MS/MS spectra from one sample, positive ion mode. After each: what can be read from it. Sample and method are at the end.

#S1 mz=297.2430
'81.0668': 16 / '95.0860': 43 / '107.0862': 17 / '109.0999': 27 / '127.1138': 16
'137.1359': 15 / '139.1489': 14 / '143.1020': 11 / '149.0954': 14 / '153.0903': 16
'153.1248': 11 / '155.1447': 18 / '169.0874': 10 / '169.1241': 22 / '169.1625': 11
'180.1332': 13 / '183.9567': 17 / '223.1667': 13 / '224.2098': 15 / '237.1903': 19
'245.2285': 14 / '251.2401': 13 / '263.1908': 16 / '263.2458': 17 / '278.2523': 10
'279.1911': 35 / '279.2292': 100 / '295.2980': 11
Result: Tentative composition C18H33O3+. (p = 0.88). Retention 381 s.
Peaks:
95.0860 C7H11+
107.0862 C8H11+
109.0999 C8H13+
139.1489 C10H19+
149.0954 C10H13O+
153.0903 C9H13O2+
155.1447 C10H19O+
169.0874 C9H13O3+
169.1241 C10H17O2+
251.2401 C17H31O+
279.2292 C18H31O2+

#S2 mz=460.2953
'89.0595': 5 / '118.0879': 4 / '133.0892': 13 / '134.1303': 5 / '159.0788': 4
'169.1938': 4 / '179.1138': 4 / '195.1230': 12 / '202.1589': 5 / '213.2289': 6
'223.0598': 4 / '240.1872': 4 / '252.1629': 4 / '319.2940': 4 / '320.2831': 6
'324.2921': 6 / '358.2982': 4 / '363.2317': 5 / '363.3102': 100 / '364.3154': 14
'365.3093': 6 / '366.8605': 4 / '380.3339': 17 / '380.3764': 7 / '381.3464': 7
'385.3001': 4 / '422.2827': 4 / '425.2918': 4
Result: [M+NH4]+ of C20H42O8S; a weak lead is CCCCCCCCCCCCOCCOCCOCCOCCOS(=O)(=O)O or something close to it. Class: Organic sulfuric acids and derivatives. (p = 0.59). Retention 368 s.
Peaks:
89.0595 C4H9O2+
169.1938 C12H25+
195.1230 C8H19O5+
202.1589 C14H20N+
320.2831 C17H38NO4+
363.3102 C20H43O5+
Chance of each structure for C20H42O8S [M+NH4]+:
CCCCCCCCCCCCOCCOCCOCCOCCOS(=O)(=O)O, p=0.59
something else, p=0.41

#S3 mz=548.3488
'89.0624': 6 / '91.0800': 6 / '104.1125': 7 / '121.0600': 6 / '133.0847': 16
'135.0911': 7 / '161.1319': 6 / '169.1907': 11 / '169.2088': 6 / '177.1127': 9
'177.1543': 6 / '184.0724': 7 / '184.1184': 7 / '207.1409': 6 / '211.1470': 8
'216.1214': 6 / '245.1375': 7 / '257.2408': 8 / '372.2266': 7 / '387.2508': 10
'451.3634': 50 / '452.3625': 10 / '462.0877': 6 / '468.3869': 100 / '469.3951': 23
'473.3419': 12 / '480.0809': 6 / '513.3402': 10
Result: Tentative composition C24H54NO10S+. This scan alone may not settle the call. Retention 376 s.

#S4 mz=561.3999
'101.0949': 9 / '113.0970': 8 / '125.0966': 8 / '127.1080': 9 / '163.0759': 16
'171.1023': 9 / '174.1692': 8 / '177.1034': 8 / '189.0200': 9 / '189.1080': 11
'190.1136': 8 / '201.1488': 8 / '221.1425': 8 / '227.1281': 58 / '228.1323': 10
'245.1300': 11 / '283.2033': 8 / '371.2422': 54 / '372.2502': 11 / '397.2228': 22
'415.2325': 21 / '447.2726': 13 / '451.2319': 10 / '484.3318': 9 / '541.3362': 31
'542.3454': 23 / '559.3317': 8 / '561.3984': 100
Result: Tentative composition C28H58NaO9+. Another ion of the same compound would help confirm this. Retention 379 s.

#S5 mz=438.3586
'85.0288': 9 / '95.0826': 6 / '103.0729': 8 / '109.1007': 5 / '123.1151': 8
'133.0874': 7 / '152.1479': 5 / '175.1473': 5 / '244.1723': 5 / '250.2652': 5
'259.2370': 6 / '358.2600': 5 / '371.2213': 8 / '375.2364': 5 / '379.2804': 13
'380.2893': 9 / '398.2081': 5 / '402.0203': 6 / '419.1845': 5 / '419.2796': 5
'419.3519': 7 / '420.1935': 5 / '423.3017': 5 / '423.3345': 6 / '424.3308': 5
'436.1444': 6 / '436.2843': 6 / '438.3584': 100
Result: Tentative composition C26H48NO4+. This scan alone may not settle the call. Retention 381 s.

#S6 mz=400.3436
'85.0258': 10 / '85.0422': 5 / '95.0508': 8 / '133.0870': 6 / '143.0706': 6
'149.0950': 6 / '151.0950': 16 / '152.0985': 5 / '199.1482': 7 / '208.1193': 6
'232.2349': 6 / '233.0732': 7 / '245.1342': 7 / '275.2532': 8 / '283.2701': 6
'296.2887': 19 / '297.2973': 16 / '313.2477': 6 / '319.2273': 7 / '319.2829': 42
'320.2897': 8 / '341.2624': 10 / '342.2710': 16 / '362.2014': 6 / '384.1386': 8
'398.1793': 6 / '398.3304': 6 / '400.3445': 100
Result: Tentative composition C23H46NO4+. This scan alone may not settle the call. Retention 372 s.

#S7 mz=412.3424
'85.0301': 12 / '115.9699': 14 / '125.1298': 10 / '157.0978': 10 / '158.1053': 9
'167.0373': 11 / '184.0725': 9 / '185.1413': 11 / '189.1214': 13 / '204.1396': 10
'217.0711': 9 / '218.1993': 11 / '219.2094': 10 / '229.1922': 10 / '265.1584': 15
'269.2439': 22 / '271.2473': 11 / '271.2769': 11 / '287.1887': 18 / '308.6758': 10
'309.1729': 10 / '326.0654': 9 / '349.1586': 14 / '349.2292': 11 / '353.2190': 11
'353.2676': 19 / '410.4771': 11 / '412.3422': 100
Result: Losses from the precursor: C3H9N to 353.2676. By mass alone: 85.0301 C4H5O2+. No formula scored well. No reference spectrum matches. Retention 371 s.

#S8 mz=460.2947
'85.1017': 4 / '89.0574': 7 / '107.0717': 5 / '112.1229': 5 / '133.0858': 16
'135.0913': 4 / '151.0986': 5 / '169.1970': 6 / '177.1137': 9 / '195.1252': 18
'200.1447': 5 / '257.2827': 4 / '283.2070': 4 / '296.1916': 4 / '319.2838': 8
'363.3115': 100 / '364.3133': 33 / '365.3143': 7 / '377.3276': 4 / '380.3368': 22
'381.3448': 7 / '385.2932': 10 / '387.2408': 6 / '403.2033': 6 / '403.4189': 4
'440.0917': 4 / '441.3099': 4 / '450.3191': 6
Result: [M+NH4]+ of C20H42O8S; a weak lead is CCCCCCCCCCCCOCCOCCOCCOCCOS(=O)(=O)O or something close to it. Class: Organic sulfuric acids and derivatives. (p = 0.60). Retention 365 s.
Peaks:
85.1017 C6H13+
107.0717 C4H11O3+
133.0858 C6H13O3+
169.1970 C12H25+
177.1137 C8H17O4+
257.2827 C17H37O+
283.2070 C17H31OS+
296.1916 C13H30NO4S+
319.2838 C18H39O4+
363.3115 C20H43O5+
Chance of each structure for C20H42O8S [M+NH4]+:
CCCCCCCCCCCCOCCOCCOCCOCCOS(=O)(=O)O, p=0.60
something else, p=0.40

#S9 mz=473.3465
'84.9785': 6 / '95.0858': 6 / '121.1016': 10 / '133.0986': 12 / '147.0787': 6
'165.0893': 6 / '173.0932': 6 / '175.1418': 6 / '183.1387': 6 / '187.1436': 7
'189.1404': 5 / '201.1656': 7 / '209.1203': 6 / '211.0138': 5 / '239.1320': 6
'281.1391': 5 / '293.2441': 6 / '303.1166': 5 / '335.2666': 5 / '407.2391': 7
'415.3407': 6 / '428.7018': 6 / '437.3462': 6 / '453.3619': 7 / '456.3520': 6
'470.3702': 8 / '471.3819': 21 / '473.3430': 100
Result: Tentative composition C24H50NaO7+. Another ion of the same compound would help confirm this. Retention 374 s.

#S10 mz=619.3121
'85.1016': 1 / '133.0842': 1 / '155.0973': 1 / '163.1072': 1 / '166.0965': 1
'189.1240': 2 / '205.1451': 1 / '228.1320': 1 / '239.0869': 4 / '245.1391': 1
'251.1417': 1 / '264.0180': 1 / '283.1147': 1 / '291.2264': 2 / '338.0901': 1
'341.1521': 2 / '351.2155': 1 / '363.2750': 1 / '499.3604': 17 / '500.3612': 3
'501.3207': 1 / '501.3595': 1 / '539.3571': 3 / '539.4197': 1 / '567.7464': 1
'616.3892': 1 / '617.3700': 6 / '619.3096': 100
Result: Losses from the precursor: SO3 to 539.3571. By mass alone: 85.1016 C6H13+. No formula scored well. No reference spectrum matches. Retention 376 s.

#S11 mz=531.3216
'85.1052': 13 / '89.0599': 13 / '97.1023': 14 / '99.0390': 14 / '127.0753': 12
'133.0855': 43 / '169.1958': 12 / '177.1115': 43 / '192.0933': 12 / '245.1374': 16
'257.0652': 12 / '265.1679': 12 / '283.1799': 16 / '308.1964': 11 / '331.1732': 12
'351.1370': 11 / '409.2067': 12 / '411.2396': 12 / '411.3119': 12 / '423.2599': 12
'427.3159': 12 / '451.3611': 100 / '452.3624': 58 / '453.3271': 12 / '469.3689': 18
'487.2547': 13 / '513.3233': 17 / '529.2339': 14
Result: Composition C24H51O10S+; not identified further. This scan alone may not settle the call. Retention 374 s.

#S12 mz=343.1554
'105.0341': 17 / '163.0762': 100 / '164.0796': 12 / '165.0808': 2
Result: Tentatively Di(propylene glycol) dibenzoate, CC(COCC(C)OC(=O)c1ccccc1)OC(=O)c1ccccc1 (C20H22O5, [M+H]+). Class: Benzene and substituted derivatives. (p = 0.61). Retention 366 s.
Peaks:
105.0341 C7H5O+
163.0762 C10H11O2+
Chance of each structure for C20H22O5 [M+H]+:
Di(propylene glycol) dibenzoate, CC(COCC(C)OC(=O)c1ccccc1)OC(=O)c1ccccc1, p=0.61
2-(2-benzoyloxypropoxy)propyl benzoate, CC(COC(=O)c1ccccc1)OCC(C)OC(=O)c1ccccc1, p=0.11
3-(3-benzoyloxypropoxy)propyl benzoate, O=C(OCCCOCCCOC(=O)c1ccccc1)c1ccccc1, p=0.10
2-(1-benzoyloxypropan-2-yloxy)propyl benzoate, CC(COC(=O)c1ccccc1)OC(C)COC(=O)c1ccccc1, p=0.09
something else, p=0.09

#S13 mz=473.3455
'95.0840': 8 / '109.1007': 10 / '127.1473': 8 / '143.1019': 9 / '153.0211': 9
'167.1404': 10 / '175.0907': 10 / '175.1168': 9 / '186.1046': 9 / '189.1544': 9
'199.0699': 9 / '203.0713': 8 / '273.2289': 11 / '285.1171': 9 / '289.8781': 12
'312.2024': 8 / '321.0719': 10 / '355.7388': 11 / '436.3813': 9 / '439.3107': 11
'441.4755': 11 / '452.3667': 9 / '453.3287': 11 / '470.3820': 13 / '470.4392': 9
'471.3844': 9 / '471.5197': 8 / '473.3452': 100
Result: Tentative composition C24H50NaO7+. Another ion of the same compound would help confirm this. Retention 375 s.

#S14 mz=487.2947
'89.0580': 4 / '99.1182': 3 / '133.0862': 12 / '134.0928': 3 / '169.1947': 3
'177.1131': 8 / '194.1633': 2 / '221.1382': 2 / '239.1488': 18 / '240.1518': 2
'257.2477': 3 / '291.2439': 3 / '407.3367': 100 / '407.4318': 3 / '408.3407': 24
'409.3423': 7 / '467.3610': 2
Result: Likely C12-alkyl-5-ethoxy-sulfate, CCCCCCCCCCCCOCCOCCOCCOCCOCCOS(=O)(=O)O or a close isomer (C22H46O9S, [M+H]+). Class: Organic sulfuric acids and derivatives. (p = 0.73). Retention 372 s.
Peaks:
89.0580 C4H9O2+
133.0862 C6H13O3+
177.1131 C8H17O4+
407.3367 C22H47O6+
Chance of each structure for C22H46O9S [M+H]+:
C12-alkyl-5-ethoxy-sulfate, CCCCCCCCCCCCOCCOCCOCCOCCOCCOS(=O)(=O)O, p=0.73
something else, p=0.27

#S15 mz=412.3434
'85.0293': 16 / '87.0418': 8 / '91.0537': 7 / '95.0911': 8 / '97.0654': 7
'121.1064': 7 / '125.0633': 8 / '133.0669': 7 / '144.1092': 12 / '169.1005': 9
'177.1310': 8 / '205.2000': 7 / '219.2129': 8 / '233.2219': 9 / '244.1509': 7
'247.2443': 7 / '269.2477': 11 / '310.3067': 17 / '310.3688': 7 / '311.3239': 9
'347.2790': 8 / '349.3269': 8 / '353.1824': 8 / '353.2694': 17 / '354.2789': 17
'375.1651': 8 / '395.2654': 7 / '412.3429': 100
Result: Composition C24H46NO4+; not identified further. This scan alone may not settle the call. Retention 368 s.

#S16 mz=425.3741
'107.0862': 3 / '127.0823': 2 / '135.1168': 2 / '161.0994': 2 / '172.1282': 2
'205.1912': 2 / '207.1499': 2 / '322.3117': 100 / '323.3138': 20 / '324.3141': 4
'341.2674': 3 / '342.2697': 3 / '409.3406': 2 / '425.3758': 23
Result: [M+H]+ of C25H48N2O3; a weak lead is CCCCCCCCC=CCCCCCCCC(=O)NCCC[N+](C)(C)CC(=O)[O-] or something close to it. (p = 0.66). Retention 367 s.
Peaks:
322.3117 C21H40NO+
425.3758 C25H49N2O3+ precursor
Chance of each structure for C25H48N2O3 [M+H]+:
CCCCCCCCC=CCCCCCCCC(=O)NCCC[N+](C)(C)CC(=O)[O-], p=0.66
something else, p=0.34

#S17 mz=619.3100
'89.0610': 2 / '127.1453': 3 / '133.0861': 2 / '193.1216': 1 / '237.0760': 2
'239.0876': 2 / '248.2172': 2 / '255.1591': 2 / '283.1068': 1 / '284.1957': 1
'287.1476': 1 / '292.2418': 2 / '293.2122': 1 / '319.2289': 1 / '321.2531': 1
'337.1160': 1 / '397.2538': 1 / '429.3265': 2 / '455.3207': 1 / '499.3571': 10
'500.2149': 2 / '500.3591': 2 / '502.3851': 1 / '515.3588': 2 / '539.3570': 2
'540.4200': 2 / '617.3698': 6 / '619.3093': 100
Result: Losses from the precursor: SO3 to 539.3570. By mass alone: 89.0610 C4H9O2+. Often a marker: 89.0610 (polyethylene glycol unit); isomers are possible. No formula scored well. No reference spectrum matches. Retention 377 s.

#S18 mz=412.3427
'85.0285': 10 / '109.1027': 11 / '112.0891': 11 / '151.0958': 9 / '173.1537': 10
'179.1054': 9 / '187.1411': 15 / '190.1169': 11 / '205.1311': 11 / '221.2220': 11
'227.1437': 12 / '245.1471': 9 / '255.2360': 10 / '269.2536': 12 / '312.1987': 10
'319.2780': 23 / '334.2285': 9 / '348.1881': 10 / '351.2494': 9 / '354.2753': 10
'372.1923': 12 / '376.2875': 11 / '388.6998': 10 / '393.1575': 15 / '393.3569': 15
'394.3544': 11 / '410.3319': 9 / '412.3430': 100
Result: Tentative composition C24H46NO4+. This scan alone may not settle the call. Retention 364 s.

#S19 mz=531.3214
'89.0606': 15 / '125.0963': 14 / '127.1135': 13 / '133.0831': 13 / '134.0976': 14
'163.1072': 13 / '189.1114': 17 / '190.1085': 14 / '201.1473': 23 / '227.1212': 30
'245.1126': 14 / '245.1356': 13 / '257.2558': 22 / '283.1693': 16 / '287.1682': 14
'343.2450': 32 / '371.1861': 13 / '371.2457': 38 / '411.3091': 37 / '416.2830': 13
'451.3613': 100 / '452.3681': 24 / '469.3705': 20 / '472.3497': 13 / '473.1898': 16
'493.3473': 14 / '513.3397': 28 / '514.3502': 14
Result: Composition C24H51O10S+; not identified further. This scan alone may not settle the call. Retention 376 s.

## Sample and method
Organism: Homo sapiens
MS platform: maXis
Study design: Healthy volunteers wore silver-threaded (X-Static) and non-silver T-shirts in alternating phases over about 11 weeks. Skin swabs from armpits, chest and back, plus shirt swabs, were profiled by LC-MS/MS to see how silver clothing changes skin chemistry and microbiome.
This injection: time: Week 11; material: skin swab, armpit; clinical group: healthy; method: reverse phase C18, positive ESI, Maxis Impact II
Data set: Lululemon clothes study
